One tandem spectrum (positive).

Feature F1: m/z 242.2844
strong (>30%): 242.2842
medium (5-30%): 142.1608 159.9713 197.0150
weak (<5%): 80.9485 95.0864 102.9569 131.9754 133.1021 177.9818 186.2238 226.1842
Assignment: Tentative composition C16H36N+. Retention 240 s.

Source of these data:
Organism or sample type: Zea mays with Bacillus subtilis
Instrument: Q-Exactive
Preparation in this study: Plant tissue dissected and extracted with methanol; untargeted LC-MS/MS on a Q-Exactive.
Treatment: Bacillus subtilis inoculation
Extract: methanol
Material: corn plant tissue
Data set: Corn-Bacillus Interaction V
Tags: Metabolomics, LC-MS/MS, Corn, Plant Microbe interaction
